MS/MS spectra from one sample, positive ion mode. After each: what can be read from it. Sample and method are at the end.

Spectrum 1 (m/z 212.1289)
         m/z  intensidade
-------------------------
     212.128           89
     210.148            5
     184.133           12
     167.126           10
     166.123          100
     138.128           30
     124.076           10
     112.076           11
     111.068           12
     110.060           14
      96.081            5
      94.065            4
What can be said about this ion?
Mass differences fit CO to 184.133, CH2O2 to 166.123, C2H2O3 to 138.128. Main product ions: 166.123 C10H16NO+, 138.128 C9H16N+, 110.060 C6H8NO+. Likely formula C11H17NO3 ([M+H]+, ion C11H18NO3+). (p = 0.78). tR 502 s.

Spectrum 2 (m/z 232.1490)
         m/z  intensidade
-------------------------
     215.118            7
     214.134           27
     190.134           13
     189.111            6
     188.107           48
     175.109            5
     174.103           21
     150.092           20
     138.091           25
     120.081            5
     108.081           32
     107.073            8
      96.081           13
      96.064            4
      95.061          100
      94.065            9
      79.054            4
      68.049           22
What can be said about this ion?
Low-mass fragments fit 96.081 C6H10N+, 68.049 C4H6N+. tR 424 s.

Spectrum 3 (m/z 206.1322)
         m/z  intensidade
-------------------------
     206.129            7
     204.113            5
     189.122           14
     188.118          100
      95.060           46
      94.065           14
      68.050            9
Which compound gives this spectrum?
Not annotated. tR 109 s.

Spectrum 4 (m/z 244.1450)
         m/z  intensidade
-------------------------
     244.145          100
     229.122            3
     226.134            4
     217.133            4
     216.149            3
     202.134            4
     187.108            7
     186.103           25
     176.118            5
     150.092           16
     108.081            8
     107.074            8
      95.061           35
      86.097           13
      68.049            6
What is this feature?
Mass differences fit H2O to 226.134, C2H2O to 202.134. Main product ions: 186.103 C11H12N3+, 150.092 C9H12NO+, 95.061 C5H7N2+. Tentative composition C14H18N3O+. (p = 0.71). tR 419 s.

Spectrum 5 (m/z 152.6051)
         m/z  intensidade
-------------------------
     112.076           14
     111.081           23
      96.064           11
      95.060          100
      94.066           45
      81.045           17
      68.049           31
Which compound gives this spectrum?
No confident match or formula. tR 382 s.

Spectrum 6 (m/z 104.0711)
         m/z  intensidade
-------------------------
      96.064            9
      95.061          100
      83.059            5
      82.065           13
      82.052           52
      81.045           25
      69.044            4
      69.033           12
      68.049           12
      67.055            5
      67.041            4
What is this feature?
Mass differences fit H2O + NH3 to 69.033, 2 H2O to 68.049. tR 166 s.

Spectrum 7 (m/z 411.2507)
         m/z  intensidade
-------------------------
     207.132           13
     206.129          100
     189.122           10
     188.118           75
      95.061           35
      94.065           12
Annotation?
Assigned ions: 206.129 C11H16N3O+, 188.118 C11H14N3+, 95.061 C5H7N2+. Tentative composition C22H31N6O2+. (p = 0.80). tR 86 s.

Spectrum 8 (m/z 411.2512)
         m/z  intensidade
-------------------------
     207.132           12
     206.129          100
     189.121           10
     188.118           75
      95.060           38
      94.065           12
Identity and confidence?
Fragments: 206.129 C11H16N3O+, 188.118 C11H14N3+, 95.060 C5H7N2+. Tentative composition C22H31N6O2+. (p = 0.80). tR 161 s.

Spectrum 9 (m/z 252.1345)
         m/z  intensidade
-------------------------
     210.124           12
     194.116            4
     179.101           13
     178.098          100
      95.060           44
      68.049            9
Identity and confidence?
Mass differences fit C2H2O to 210.124. Ranked ion formulas (unconfirmed): C12H18N3O3+ 0.85. Top candidate: [M+H]+ of C12H17N3O3. If C12H18N3O3+: main product ions: 210.124 C10H16N3O2+, 178.098 C9H12N3O+, 95.060 C5H7N2+. tR 375 s.

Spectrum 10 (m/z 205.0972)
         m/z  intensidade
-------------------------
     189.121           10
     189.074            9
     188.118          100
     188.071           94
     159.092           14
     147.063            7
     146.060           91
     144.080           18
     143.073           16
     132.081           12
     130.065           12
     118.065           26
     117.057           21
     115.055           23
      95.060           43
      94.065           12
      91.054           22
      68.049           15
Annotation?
Mass differences fit NH3 to 188.071, CH2O2 to 159.092, C2H5NO2 to 130.065. Main product ions: 188.071 C11H10NO2+, 146.060 C9H8NO+, 118.065 C8H8N+, 115.055 C9H7+, 95.060 C5H7N2+, 91.054 C7H7+. Likely Tryptophan, NC(Cc1c[nH]c2ccccc12)C(=O)O (C11H12N2O2, [M+H]+). (p = 0.80). tR 351 s.
Possible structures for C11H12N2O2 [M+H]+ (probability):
  80% Tryptophan, NC(Cc1c[nH]c2ccccc12)C(=O)O
  4% 2-amino-3-(1H-indol-7-yl)propanoic acid, NC(Cc1cccc2cc[nH]c12)C(=O)O
  16% something else

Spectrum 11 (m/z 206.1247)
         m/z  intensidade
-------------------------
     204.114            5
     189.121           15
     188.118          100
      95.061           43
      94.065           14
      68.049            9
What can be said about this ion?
Low-mass fragments fit 95.061 C5H7N2+, 94.065 C6H8N+, 68.049 C4H6N+. tR 111 s.

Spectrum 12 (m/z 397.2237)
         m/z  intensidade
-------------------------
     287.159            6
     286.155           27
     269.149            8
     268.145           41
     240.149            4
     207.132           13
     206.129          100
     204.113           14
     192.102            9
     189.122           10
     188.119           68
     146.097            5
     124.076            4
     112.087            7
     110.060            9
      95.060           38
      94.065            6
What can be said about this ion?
Fragments: 286.155 C16H20N3O2+, 268.145 C16H18N3O+, 206.129 C11H16N3O+, 204.113 C11H14N3O+, 188.119 C11H14N3+, 95.060 C5H7N2+. Tentative composition C22H29N4O3+. (p = 0.53). tR 332 s.

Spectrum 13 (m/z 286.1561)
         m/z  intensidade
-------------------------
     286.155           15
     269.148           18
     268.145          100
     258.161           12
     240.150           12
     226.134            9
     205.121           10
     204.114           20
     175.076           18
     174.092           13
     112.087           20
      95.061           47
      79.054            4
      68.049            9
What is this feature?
Mass differences fit H2O to 268.145, CO to 258.161, CH2O2 to 240.150. Tentative composition C16H20N3O2+. A better scan would help confirm this. (p = 0.69). tR 238 s.

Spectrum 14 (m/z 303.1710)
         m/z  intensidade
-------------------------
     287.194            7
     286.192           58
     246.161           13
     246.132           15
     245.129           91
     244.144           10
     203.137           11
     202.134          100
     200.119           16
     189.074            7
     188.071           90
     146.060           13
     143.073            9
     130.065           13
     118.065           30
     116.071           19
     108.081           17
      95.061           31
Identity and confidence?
Low-mass fragments fit 130.065 C9H8N+, 118.065 C8H8N+, 116.071 C5H10NO2+, 108.081 C7H10N+, 95.061 C5H7N2+. tR 481 s.

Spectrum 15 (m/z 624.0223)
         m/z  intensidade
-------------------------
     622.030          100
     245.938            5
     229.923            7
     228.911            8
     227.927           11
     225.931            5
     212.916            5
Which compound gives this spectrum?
Reads as inorganic or metal-containing ion. (p = 0.80). tR 50 s.

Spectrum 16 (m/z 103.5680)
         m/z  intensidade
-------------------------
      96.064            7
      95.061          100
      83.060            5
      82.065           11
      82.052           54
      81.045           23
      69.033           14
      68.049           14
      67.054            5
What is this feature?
Not annotated. tR 84 s.

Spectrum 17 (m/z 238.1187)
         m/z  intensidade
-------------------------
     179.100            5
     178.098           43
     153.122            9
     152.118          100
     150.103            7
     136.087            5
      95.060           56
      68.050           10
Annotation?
Mass differences fit C2H4O2 to 178.098, C3H2O3 to 152.118. Tentative composition C11H16N3O3+. (p = 0.77). tR 300 s.

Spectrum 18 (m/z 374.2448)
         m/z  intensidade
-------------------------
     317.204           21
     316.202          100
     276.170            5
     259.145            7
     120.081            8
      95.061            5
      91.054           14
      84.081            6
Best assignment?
Low-mass fragments fit 120.081 C8H10N+, 95.061 C5H7N2+, 91.054 C7H7+, 84.081 C5H10N+. Ranked ion formulas (unconfirmed): C21H32N3O3+ 0.17. tR 444 s.

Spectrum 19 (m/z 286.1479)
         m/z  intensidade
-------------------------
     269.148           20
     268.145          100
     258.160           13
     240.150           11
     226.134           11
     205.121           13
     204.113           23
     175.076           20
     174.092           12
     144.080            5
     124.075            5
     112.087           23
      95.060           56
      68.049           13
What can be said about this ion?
Low-mass fragments fit 112.087 C5H10N3+, 68.049 C4H6N+. tR 244 s.

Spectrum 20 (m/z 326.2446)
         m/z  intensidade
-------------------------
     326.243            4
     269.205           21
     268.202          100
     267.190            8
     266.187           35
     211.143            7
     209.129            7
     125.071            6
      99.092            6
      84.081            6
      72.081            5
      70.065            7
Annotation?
Low-mass fragments fit 125.071 C6H9N2O+, 99.092 C5H11N2+, 84.081 C5H10N+, 70.065 C4H8N+. Ranked ion formulas (unconfirmed): C17H32N3O3+ 0.17. tR 389 s.

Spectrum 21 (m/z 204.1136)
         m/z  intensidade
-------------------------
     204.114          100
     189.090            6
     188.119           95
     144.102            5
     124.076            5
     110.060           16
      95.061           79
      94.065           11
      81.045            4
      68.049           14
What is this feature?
Peaks explained: 110.060 C6H8NO+, 95.061 C5H7N2+, 94.065 C6H8N+, 68.049 C4H6N+. Ion formula C11H14N3O+; adduct and structure open. (p = 0.97). tR 140 s.

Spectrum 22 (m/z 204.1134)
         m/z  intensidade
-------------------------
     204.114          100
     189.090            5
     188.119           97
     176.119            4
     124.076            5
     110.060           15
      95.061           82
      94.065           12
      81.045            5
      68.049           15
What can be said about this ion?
Main product ions: 124.076 C7H10NO+, 110.060 C6H8NO+, 95.061 C5H7N2+, 94.065 C6H8N+, 81.045 C4H5N2+, 68.049 C4H6N+. Ion formula C11H14N3O+; adduct and structure open. (p = 0.97). tR 82 s.

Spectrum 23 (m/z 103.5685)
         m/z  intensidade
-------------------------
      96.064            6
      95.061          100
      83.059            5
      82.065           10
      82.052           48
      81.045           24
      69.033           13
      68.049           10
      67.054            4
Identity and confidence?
No confident match or formula. tR 164 s.

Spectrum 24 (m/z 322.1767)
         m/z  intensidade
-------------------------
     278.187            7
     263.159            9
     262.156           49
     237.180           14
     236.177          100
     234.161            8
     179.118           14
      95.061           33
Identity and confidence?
Mass differences fit C2H4O2 to 262.156, C3H2O3 to 236.177. Fragment formulas: 262.156 C14H20N3O2+, 236.177 C13H22N3O+, 179.118 C10H15N2O+, 95.061 C5H7N2+. Tentative composition C16H24N3O4+. (p = 0.59). tR 396 s.

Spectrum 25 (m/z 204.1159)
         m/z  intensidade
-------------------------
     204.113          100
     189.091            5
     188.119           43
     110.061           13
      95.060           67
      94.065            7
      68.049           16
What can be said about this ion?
Low-mass fragments fit 68.049 C4H6N+. tR 259 s.

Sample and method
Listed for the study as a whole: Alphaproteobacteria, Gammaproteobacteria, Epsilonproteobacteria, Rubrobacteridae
Mass spectrometer: maXis
Sample metadata: material: bacterial cells; method: C18 reversed phase, positive ESI, maXis QToF; extract: acetone extract of biomass
Study: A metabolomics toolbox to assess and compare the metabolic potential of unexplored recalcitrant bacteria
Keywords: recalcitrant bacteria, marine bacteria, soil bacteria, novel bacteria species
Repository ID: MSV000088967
